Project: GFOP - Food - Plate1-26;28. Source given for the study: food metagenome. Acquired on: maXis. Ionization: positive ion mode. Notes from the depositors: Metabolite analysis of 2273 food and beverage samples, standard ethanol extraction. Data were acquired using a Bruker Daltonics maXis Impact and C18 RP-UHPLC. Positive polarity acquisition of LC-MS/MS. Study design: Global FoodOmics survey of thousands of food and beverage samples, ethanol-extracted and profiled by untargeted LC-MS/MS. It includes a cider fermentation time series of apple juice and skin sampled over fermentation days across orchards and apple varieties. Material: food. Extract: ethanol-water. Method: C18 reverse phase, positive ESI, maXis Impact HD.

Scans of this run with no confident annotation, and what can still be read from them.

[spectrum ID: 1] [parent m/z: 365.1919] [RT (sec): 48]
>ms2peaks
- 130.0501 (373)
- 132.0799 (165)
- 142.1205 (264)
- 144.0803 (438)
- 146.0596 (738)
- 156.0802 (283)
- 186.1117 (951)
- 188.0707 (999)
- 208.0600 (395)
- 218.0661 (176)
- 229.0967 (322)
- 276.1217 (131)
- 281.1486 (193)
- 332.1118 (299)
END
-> C15H29N2O8+; most likely C15H28N2O8 as [M+H]+. No structure assigned. This scan alone may not settle the call. Confidence 0.85.
Assigned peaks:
130.0501 = C5H8NO3+
132.0799 = C9H10N+
144.0803 = C10H10N+
146.0596 = C9H8NO+
156.0802 = C11H10N+
186.1117 = C9H16NO3+ loss of C6H13NO5
276.1217 = C15H18NO4+ loss of H11NO4
281.1486 = C14H21N2O4+ loss of CH8O4
Structure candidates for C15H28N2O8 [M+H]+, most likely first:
CC(C)CC(NC(=O)C(C)NCC(=O)C(O)C(O)C(O)CO)C(=O)O (in silico): 0.07
CC(C)CC(NC(=O)C(C)NC(C=O)C(O)C(O)C(O)CO)C(=O)O (in silico): 0.03
not listed: 0.90

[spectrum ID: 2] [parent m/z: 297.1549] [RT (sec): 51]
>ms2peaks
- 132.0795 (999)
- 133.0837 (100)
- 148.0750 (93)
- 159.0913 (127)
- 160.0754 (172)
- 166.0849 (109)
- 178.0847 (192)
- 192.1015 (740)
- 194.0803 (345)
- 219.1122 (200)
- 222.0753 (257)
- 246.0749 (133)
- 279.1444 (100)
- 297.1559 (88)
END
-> Tentative formulas, best first: C13H21N4O4+ 0.70. Top candidate: [M+H]+ of C13H20N4O4. Assuming C13H21N4O4+: fragments: 279.1444 C13H19N4O3+, 222.0753 C11H12NO4+, 219.1122 C12H15N2O2+, 194.0803 C10H12NO3+, 192.1015 C11H14NO2+, 178.0847 C10H12NO2+, 166.0849 C9H12NO2+, 160.0754 C10H10NO+, 159.0913 C10H11N2+, 148.0750 C9H10NO+, 132.0795 C9H10N+.

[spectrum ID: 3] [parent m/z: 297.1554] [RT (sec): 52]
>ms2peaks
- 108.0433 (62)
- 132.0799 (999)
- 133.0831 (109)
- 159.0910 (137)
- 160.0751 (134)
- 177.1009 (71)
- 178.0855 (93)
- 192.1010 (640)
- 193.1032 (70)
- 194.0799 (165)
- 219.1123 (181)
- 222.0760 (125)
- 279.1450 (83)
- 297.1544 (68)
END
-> Best ion formula, uncertain: C13H21N4O4+. This ion alone may not settle the call. Confidence 0.62.
Assigned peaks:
108.0433 = C6H6NO+ loss of C7H15N3O3
132.0799 = C9H10N+ loss of C4H11N3O4
159.0910 = C10H11N2+ loss of C3H10N2O4
160.0751 = C10H10NO+ loss of C3H11N3O3
177.1009 = C10H13N2O+ loss of C3H8N2O3
178.0855 = C10H12NO2+ loss of C3H9N3O2
192.1010 = C11H14NO2+ loss of C2H7N3O2
194.0799 = C10H12NO3+ loss of C3H9N3O
219.1123 = C12H15N2O2+ loss of CH6N2O2
297.1544 = C13H21N4O4+ precursor

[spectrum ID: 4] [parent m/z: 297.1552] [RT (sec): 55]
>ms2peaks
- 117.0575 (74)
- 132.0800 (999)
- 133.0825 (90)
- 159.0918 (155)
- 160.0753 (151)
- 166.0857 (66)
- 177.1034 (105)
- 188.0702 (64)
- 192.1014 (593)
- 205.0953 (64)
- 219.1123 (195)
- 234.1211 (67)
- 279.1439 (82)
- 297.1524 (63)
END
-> Best ion formula, uncertain: C13H21N4O4+. Confidence 0.58.
Assigned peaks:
132.0800 = C9H10N+ loss of C4H11N3O4
159.0918 = C10H11N2+ loss of C3H10N2O4
160.0753 = C10H10NO+ loss of C3H11N3O3
166.0857 = C9H12NO2+ loss of C4H9N3O2
188.0702 = C11H10NO2+ loss of C2H11N3O2
192.1014 = C11H14NO2+ loss of C2H7N3O2
205.0953 = C11H13N2O2+ loss of C2H8N2O2
219.1123 = C12H15N2O2+ loss of CH6N2O2
279.1439 = C13H19N4O3+ loss of H2O
297.1524 = C13H21N4O4+ precursor
Structure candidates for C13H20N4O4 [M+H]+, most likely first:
COC(=O)C(CCCNC(=N)N)n1c(C=O)ccc1CO (in silico): 0.15
not listed: 0.85

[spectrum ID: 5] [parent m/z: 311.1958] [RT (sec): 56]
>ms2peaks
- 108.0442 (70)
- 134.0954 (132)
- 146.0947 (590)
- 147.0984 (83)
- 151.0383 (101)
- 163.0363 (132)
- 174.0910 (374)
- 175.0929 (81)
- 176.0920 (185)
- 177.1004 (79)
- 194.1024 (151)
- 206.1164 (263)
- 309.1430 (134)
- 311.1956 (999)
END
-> Fragments with one fitting formula: 134.0954 C9H12N+, 108.0442 C6H6NO+.

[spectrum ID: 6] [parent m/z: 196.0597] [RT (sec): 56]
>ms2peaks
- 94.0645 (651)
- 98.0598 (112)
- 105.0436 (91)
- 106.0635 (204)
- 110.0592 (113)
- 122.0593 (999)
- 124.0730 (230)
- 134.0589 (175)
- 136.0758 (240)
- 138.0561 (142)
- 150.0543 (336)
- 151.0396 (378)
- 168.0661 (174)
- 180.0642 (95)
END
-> Best ion formula, uncertain: C9H10NO4+. Confidence 0.53.
Assigned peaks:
94.0645 = C6H8N+ loss of C3H2O4
98.0598 = C5H8NO+ loss of C4H2O3
110.0592 = C6H8NO+ loss of C3H2O3
122.0593 = C7H8NO+ loss of C2H2O3
134.0589 = C8H8NO+ loss of CH2O3
150.0543 = C8H8NO2+ loss of CH2O2

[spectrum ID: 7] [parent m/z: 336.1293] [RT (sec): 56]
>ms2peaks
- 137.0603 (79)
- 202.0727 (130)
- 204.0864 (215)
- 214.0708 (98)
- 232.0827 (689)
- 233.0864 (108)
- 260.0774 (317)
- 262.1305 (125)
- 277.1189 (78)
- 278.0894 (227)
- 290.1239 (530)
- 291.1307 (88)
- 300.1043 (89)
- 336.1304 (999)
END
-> Precursor loses C5H8O4 to 204.0864.

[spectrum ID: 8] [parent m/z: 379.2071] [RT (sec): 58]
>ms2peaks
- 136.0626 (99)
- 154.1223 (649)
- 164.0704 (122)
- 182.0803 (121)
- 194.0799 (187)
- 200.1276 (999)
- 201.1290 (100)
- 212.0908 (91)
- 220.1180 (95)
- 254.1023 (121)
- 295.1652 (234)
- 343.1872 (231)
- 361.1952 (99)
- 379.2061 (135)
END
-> C16H31N2O8+; most likely C16H30N2O8 as [M+H]+. No structure assigned. Confidence 0.78.
Assigned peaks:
154.1223 = C9H16NO+
164.0704 = C9H10NO2+
182.0803 = C9H12NO3+ loss of C7H19NO5
194.0799 = C10H12NO3+ loss of C6H19NO5
200.1276 = C10H18NO3+ loss of C6H13NO5
361.1952 = C16H29N2O7+ loss of H2O
379.2061 = C16H31N2O8+ precursor
Structure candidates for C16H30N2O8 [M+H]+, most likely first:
CC(C)CC(NC(=O)CCCNCC1(O)OC(CO)C(O)C1O)C(=O)O (in silico): 0.07
CCC(C)C(NC(=O)CCCNCC1(O)OC(CO)C(O)C1O)C(=O)O (in silico): 0.04
not listed: 0.89

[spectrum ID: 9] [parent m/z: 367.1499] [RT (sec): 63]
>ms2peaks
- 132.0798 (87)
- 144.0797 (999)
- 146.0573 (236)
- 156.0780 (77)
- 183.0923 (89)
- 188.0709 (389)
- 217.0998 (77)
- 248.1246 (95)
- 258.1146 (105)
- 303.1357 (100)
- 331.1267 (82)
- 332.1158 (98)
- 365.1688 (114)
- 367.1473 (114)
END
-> [M+H]+ of C17H22N2O7; best candidate, uncertain: 1-beta-D-Glucopyranosyl-L-tryptophan, NC(Cc1cn(C2OC(CO)C(O)C(O)C2O)c2ccccc12)C(=O)O. Likely class: Nucleoside and nucleotide analogues. Confidence 0.65.
Assigned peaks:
132.0798 = C9H10N+
144.0797 = C10H10N+
331.1267 = C17H19N2O5+ loss of 2 H2O
367.1473 = C17H23N2O7+ precursor
Structure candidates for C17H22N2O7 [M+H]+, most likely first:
1-beta-D-Glucopyranosyl-L-tryptophan, NC(Cc1cn(C2OC(CO)C(O)C(O)C2O)c2ccccc12)C(=O)O: 0.65
Tryptophan 2-C-mannoside, NC(Cc1c(C2OC(CO)C(O)C(O)C2O)[nH]c2ccccc12)C(=O)O: 0.09
not listed: 0.26

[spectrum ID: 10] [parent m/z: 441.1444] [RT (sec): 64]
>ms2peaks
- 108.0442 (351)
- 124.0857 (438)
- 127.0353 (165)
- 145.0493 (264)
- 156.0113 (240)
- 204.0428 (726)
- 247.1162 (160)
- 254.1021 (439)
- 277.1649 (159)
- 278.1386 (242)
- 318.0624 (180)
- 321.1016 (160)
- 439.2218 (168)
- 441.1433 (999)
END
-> C18H25N4O7S+; most likely C18H24N4O7S as [M+H]+. No structure assigned. Confidence 0.74.
Assigned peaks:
108.0442 = C6H6NO+
124.0857 = C6H10N3+
156.0113 = C6H6NO2S+
247.1162 = C11H19O6+ loss of C7H6N4OS
277.1649 = C14H21N4O2+ loss of C4H4O5S
318.0624 = C12H16NO7S+ loss of C6H9N3
321.1016 = C16H19NO4S+•
441.1433 = C18H25N4O7S+ precursor
Structure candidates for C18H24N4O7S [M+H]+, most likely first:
Cc1cc(C)nc(NS(=O)(=O)c2ccc(NC3OC(CO)C(O)C(O)C3O)cc2)n1: 0.39
not listed: 0.61

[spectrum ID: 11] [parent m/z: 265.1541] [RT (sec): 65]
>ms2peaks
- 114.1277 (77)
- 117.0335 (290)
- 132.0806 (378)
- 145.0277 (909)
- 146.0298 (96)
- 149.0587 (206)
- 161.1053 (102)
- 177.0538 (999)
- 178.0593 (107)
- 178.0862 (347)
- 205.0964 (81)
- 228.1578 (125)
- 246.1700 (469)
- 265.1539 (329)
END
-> [M+H]+ of C14H20N2O3, probably Feruloylputrescine, COc1cc(C=CC(=O)NCCCCN)ccc1O. Confidence 0.80.
Assigned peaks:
114.1277 = C7H16N+ loss of C7H5NO3
117.0335 = C8H5O+ loss of C6H16N2O2
132.0806 = C9H10N+ loss of C5H11NO3
145.0277 = C9H5O2+ loss of C5H16N2O
149.0587 = C9H9O2+ (piece *C=Cc1ccc(O)c(OC)c1)
177.0538 = C10H9O3+ feruloyl acylium
178.0862 = C10H12NO2+ loss of C4H9NO
205.0964 = C11H13N2O2+ loss of C3H8O
265.1539 = C14H21N2O3+ precursor
Structure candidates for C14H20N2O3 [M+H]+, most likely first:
Feruloylputrescine, COc1cc(C=CC(=O)NCCCCN)ccc1O: 0.80
not listed: 0.20

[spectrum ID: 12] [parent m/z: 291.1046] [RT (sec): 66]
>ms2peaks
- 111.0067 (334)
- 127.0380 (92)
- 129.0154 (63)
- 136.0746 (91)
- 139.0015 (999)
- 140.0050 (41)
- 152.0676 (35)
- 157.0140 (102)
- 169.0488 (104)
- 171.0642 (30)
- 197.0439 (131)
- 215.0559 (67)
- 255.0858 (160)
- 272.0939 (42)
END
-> Fragments with one fitting formula: 127.0380 C6H7O3+, 111.0067 C5H3O3+. Tentative formulas, best first: C10H20NaO8+ 0.31.

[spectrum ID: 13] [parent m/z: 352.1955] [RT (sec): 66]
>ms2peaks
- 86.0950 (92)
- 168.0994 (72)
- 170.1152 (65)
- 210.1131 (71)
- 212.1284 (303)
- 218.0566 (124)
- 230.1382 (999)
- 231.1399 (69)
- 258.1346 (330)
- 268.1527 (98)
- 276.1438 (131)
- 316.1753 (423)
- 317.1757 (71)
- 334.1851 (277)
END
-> No annotation.

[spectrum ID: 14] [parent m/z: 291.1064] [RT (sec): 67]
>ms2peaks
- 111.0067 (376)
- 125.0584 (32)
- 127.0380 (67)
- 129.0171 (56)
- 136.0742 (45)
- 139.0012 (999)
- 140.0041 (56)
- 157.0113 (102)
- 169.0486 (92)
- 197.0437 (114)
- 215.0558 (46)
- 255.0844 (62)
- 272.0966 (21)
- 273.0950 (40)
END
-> Best ion formula, uncertain: C12H19O8+. This scan alone may not settle the call. Confidence 0.58.
Assigned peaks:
111.0067 = C5H3O3+ loss of C7H16O5
127.0380 = C6H7O3+ loss of C6H12O5
129.0171 = C5H5O4+ loss of C7H14O4
169.0486 = C8H9O4+ loss of C4H10O4
197.0437 = C9H9O5+ loss of C3H10O3
255.0844 = C12H15O6+ loss of 2 H2O
Structure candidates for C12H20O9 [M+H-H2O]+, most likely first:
CC(C)OC1OC(COC(=O)CC(=O)O)C(O)C(O)C1O (in silico): 0.10
not listed: 0.90

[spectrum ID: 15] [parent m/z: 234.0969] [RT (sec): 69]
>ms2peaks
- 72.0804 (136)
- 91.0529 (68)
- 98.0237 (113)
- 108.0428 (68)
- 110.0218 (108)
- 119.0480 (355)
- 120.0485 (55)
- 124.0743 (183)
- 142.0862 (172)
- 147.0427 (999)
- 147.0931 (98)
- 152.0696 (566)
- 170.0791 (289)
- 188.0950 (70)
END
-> C9H16NO6+; most likely C9H15NO6 as [M+H]+. No structure assigned. Confidence 0.91.
Assigned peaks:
72.0804 = C4H10N+ loss of C5H6O6
91.0529 = C7H7+ loss of C2H9NO6
98.0237 = C4H4NO2+ loss of C5H12O4
119.0480 = C8H7O+ loss of CH9NO5
124.0743 = C7H10NO+ loss of C2H6O5
142.0862 = C7H12NO2+ loss of C2H4O4
152.0696 = C8H10NO2+ loss of CH6O4
Structure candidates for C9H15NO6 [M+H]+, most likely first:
CC(C)C(NC(=O)C(O)CC(=O)O)C(=O)O: 0.21
2-[[(1S)-1-carboxyethyl]amino]hexanedioic acid, CC(NC(CCCC(=O)O)C(=O)O)C(=O)O: 0.06
not listed: 0.73

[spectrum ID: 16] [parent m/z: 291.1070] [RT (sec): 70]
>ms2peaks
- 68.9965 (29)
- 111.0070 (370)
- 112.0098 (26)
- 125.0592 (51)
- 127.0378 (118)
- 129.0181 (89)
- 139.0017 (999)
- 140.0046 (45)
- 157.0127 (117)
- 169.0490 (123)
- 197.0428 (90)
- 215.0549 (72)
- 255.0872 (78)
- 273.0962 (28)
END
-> Composition C12H19O8+; not identified further. Likely class: Organooxygen compounds. This scan alone may not settle the call. Confidence 0.93.
Assigned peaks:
111.0070 = C5H3O3+ loss of C7H16O5
125.0592 = C7H9O2+ loss of C5H10O6
127.0378 = C6H7O3+ loss of C6H12O5
129.0181 = C5H5O4+ loss of C7H14O4
157.0127 = C6H5O5+ loss of C6H14O3
169.0490 = C8H9O4+ loss of C4H10O4
197.0428 = C9H9O5+ loss of C3H10O3
Structure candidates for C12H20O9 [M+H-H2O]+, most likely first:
CC(C)OC1OC(COC(=O)CC(=O)O)C(O)C(O)C1O (in silico): 0.15
not listed: 0.85

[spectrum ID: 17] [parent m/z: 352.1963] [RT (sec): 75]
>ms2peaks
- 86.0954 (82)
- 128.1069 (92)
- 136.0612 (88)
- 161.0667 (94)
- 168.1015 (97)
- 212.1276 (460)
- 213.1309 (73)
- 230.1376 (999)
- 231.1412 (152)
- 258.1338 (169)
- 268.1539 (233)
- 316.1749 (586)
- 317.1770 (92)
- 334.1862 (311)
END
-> Tentative formulas, best first: C15H30NO8+ 0.90. Assuming C15H30NO8+: fragment formulas: 316.1749 C15H26NO6+, 268.1539 C14H22NO4+, 230.1376 C11H20NO4+, 168.1015 C9H14NO2+, 128.1069 C7H14NO+, 86.0954 C5H12N+.

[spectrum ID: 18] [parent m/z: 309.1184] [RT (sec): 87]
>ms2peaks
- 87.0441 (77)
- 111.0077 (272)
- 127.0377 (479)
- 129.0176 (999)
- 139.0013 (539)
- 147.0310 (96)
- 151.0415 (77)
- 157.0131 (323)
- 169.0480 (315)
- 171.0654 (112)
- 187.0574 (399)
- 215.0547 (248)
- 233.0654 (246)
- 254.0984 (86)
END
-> Fragments with one fitting formula: 171.0654 C9H7N4+, 129.0176 C5H5O4+, 87.0441 C4H7O2+. Tentative formulas, best first: C13H25O4S2+ 0.24.

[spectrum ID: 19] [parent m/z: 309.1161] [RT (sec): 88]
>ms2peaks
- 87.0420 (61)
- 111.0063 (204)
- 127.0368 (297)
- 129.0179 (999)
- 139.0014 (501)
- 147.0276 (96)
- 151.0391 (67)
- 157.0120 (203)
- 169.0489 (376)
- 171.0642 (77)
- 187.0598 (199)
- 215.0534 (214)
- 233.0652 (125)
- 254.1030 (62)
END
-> Fragments with one fitting formula: 169.0489 C8H9O4+, 129.0179 C5H5O4+.

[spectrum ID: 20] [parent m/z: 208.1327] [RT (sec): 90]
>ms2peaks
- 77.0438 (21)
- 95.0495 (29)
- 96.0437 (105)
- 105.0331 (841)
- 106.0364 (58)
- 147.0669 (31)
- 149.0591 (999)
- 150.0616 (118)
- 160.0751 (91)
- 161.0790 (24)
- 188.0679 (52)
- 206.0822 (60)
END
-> [M]+ of C12H18NO2; best candidate, uncertain: Benzoylcholine, C[N+](C)(C)CCOC(=O)c1ccccc1. Confidence 0.66.
Assigned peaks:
96.0437 = C5H6NO+ loss of C7H12O
105.0331 = C7H5O+ loss of C5H13NO
149.0591 = C9H9O2+ loss of C3H9N
160.0751 = C10H10NO+ loss of C2H8O
Structure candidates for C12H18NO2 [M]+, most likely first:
Benzoylcholine, C[N+](C)(C)CCOC(=O)c1ccccc1: 0.66
not listed: 0.34

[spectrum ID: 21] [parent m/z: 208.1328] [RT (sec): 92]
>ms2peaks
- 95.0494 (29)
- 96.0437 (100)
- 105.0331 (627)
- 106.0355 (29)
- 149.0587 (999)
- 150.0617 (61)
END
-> [M]+ of C12H18NO2; best candidate, uncertain: Benzoylcholine, C[N+](C)(C)CCOC(=O)c1ccccc1. Confidence 0.67.
Assigned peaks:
96.0437 = C5H6NO+ loss of C7H12O
105.0331 = C7H5O+ loss of C5H13NO
149.0587 = C9H9O2+ loss of C3H9N
Structure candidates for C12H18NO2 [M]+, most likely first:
Benzoylcholine, C[N+](C)(C)CCOC(=O)c1ccccc1: 0.67
not listed: 0.33

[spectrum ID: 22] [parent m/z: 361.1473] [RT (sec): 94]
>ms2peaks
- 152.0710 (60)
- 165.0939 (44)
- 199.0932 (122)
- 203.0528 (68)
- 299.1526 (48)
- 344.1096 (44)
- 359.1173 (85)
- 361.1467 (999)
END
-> Best ion formula, uncertain: C14H26NaO9+. This scan alone may not settle the call.

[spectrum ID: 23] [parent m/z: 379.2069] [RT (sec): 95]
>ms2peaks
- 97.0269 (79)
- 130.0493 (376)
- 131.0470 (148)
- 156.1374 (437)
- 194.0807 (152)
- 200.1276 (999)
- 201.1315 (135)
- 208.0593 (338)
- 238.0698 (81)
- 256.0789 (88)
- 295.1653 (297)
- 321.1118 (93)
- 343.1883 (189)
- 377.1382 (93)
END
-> Fragments with one fitting formula: 156.1374 C9H18NO+, 130.0493 C5H8NO3+.

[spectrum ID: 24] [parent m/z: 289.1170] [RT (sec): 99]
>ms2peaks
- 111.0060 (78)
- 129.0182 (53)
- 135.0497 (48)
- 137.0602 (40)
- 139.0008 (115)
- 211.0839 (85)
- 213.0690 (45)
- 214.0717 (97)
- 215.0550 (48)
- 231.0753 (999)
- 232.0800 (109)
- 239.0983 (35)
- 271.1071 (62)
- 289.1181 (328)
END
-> Tentative formulas, best first: C15H17N2O4+ 0.57. Top candidate: [M+H]+ of C15H16N2O4. Assuming C15H17N2O4+: assigned ions: 271.1071 C15H15N2O3+, 231.0753 C12H11N2O3+, 129.0182 C5H5O4+.

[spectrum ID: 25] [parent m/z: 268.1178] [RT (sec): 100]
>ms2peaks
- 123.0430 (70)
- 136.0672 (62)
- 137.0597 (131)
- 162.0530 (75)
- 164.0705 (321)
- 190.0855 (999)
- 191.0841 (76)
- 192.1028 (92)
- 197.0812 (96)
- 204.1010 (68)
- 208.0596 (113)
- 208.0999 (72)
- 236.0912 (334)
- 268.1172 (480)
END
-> Best ion formula, uncertain: C13H18NO5+. Confidence 0.60.
Assigned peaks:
123.0430 = C7H7O2+ loss of C6H11NO3
137.0597 = C8H9O2+ loss of C5H9NO3
164.0705 = C9H10NO2+ loss of C4H8O3
190.0855 = C11H12NO2+ loss of C2H6O3
204.1010 = C12H14NO2+ loss of CH2O2 + H2O
208.0596 = C10H10NO4+ loss of C3H8O
236.0912 = C12H14NO4+ loss of CH4O
268.1172 = C13H18NO5+ precursor

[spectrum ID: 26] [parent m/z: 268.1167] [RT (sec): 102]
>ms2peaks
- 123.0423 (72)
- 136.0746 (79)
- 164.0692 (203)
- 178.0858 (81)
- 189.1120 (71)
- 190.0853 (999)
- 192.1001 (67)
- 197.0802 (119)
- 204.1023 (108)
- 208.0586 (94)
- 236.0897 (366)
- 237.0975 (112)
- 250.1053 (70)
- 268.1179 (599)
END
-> Best ion formula, uncertain: C13H18NO5+. Confidence 0.60.
Assigned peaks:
136.0746 = C8H10NO+ loss of C5H8O4
164.0692 = C9H10NO2+ loss of C4H8O3
178.0858 = C10H12NO2+ loss of C3H6O3
190.0853 = C11H12NO2+ loss of C2H6O3
192.1001 = C11H14NO2+ loss of C2H4O3
197.0802 = C10H13O4+ loss of C3H5NO
208.0586 = C10H10NO4+ loss of C3H8O
236.0897 = C12H14NO4+ loss of CH4O
237.0975 = C12H15NO4+•
250.1053 = C13H16NO4+ loss of H2O
268.1179 = C13H18NO5+ precursor

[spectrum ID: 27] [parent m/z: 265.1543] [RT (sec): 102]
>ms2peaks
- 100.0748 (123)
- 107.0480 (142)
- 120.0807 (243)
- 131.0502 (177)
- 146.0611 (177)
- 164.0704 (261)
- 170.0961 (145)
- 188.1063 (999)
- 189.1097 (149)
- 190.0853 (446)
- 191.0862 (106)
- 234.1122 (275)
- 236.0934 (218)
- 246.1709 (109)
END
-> [M+H]+ of C14H20N2O3, probably 2-[4-(methylamino)butanoylamino]-3-phenylpropanoic acid, CNCCCC(=O)NC(Cc1ccccc1)C(=O)O. Confidence 0.72.
Assigned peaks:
100.0748 = C5H10NO+ (piece *C(=O)CCCNC)
107.0480 = C7H7O+ loss of C7H14N2O2
120.0807 = C8H10N+ phenylalanine immonium
164.0704 = C9H10NO2+ (piece *NC(Cc1ccccc1)C(=O)O)
170.0961 = C12H12N+ loss of C2H9NO3
188.1063 = C12H14NO+ loss of C2H7NO2
190.0853 = C11H12NO2+ loss of C3H9NO
234.1122 = C13H16NO3+ loss of CH5N
Structure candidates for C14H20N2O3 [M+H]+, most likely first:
2-[4-(methylamino)butanoylamino]-3-phenylpropanoic acid, CNCCCC(=O)NC(Cc1ccccc1)C(=O)O: 0.72
not listed: 0.28

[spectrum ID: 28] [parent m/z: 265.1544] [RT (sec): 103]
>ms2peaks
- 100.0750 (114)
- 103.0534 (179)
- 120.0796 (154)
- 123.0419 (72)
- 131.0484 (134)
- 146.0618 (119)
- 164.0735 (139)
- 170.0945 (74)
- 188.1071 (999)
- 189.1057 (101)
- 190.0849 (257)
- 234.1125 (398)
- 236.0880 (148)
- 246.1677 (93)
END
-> Composition C14H21N2O3+; not identified further. This scan alone may not settle the call.

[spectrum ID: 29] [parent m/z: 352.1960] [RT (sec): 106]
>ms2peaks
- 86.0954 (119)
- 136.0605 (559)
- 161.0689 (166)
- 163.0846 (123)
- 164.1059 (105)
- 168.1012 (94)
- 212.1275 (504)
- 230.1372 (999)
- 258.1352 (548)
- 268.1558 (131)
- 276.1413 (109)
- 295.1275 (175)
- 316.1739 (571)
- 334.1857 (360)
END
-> Precursor loses 2 H2O to 316.1739. Fragments with one fitting formula: 86.0954 C5H12N+.
